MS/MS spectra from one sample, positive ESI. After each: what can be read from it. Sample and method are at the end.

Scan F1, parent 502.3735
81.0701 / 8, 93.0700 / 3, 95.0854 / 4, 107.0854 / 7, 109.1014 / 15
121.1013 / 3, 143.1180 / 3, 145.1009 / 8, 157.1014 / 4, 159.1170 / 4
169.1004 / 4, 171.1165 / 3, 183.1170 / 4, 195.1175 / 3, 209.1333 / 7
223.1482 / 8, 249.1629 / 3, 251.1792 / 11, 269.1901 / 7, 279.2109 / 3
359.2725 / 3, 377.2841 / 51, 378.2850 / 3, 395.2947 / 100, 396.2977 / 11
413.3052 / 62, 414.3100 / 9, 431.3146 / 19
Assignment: C27H52NO7+; most likely C27H48O7 as [M+NH4]+. No structure assigned. Some main peaks are unassigned, so the spectrum may be mixed. It comes off at 3.4 min.

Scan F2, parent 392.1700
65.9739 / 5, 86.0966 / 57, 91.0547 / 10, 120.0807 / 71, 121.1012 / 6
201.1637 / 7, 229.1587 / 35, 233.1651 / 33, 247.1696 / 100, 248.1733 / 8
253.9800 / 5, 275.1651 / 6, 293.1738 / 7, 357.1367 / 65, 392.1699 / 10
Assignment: Ion formula probably C20H26NO7+. This scan alone may not settle the call. It comes off at 3.4 min.
Annotated peaks: 392.1699: precursor | 293.1738: C17H25O4+ | 275.1651: C17H23O3+ | 247.1696: C16H23O2+ | 229.1587: C16H21O+ | 201.1637: C15H21+ | 121.1012: C9H13+ | 120.0807: C8H10N+ | 91.0547: C7H7+ | 86.0966: C5H12N+

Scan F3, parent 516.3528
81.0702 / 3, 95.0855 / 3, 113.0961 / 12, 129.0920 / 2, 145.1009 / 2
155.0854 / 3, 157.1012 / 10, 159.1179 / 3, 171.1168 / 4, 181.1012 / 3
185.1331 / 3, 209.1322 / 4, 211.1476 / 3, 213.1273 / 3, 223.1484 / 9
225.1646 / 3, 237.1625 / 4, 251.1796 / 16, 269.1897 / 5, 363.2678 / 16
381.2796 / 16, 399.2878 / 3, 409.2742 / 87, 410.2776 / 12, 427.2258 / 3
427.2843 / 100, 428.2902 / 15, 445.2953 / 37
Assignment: C27H50NO8+; most likely C27H46O8 as [M+NH4]+. No structure assigned. Class: Steroids and steroid derivatives. It comes off at 3.5 min.
Annotated peaks: 445.2953: C27H41O5+ | 427.2843: C27H39O4+ | 381.2796: C26H37O2+ | 269.1897: C19H25O+ | 251.1796: C19H23+ | 223.1484: C17H19+ | 171.1168: C13H15+ | 157.1012: C12H13+ | 113.0961: C7H13O+

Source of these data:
Sample origin: Rattus norvegicus
Acquired on: Q Exactive
Preparation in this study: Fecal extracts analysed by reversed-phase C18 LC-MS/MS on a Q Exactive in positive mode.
Treatment: prebiotic diet
Material: feces
Setting: chronic disruption of rhythms
Data set: ONR Primary - Rat - fecal
